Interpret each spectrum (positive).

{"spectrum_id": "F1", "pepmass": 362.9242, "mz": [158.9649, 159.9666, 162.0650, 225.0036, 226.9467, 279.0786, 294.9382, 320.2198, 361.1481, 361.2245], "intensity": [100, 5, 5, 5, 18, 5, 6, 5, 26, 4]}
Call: Reads as salt cluster ion (C5HO6F6Na4+). (p = 0.96). tR 12.0 min.

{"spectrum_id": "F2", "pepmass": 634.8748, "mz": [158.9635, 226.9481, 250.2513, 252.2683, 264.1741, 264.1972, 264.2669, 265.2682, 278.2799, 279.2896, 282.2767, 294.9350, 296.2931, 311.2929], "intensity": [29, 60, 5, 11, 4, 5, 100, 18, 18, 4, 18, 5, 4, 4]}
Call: Reads as inorganic or metal-containing ion. This scan alone may not settle the call. (p = 0.78). tR 12.1 min.

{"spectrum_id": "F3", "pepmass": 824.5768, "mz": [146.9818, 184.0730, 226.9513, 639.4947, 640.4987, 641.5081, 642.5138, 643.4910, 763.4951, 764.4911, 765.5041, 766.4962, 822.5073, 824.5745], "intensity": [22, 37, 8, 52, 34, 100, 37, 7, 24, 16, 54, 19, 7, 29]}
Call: Tentatively the lipid PC 36:2;O (C44H84NO9P, [M+Na]+). (p = 0.52). tR 12.2 min.
Peak assignments: 146.9818 = C2H5NaO4P+ | 765.5041 = C41H75NaO9P+ | 766.4962 = C40H74NNaO9P+ | 824.5745 = C44H84NNaO9P+ (precursor)

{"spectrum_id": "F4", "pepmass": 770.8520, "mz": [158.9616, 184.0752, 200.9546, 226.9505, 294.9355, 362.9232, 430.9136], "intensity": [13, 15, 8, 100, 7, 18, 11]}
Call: Reads as salt cluster ion (C11H7O18F6Na10+). (p = 0.90). tR 12.3 min.

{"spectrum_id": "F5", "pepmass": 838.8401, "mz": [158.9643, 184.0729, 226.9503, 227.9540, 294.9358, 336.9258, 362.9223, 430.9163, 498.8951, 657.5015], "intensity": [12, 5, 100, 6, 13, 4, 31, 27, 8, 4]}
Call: Reads as salt cluster ion (C12H8O20F6Na11+). (p = 0.89). tR 12.3 min.

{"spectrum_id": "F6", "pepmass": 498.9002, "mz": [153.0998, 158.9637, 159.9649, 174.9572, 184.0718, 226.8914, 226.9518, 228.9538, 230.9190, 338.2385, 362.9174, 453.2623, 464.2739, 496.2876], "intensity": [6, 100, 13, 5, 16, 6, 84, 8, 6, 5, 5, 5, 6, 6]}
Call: Reads as inorganic or metal-containing ion. (p = 0.80). tR 12.3 min.

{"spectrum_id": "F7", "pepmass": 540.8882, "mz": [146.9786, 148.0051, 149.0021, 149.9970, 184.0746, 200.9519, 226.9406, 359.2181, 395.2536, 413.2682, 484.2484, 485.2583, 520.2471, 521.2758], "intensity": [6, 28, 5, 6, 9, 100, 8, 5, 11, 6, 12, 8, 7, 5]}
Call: Reads as inorganic or metal-containing ion. This scan alone may not settle the call. (p = 0.78). tR 12.3 min.

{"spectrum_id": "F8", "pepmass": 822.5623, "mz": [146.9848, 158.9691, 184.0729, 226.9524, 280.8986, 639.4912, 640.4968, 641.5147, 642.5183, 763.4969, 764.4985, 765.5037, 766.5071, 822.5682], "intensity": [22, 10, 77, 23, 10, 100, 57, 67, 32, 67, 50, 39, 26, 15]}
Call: Mass differences fit C4H8 to 766.5071, C3H9N to 763.4969. tR 12.3 min.

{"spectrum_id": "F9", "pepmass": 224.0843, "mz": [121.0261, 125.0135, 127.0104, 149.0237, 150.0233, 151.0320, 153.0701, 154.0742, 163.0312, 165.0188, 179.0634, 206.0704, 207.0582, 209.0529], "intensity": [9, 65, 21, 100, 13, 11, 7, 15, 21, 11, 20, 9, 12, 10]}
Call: Best ion formula, uncertain: C12H15ClNO+. Some main peaks are unassigned, so the spectrum may be mixed. tR 13.2 min.

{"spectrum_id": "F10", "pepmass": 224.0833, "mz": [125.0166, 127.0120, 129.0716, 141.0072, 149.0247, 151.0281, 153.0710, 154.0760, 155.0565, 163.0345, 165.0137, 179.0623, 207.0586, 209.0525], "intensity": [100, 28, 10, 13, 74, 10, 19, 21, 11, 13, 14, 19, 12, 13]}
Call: Best ion formula, uncertain: C12H15ClNO+. Some main peaks are unassigned, so the spectrum may be mixed. tR 13.7 min.

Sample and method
Source given for the study: animalia
MS platform: maXis
Preparation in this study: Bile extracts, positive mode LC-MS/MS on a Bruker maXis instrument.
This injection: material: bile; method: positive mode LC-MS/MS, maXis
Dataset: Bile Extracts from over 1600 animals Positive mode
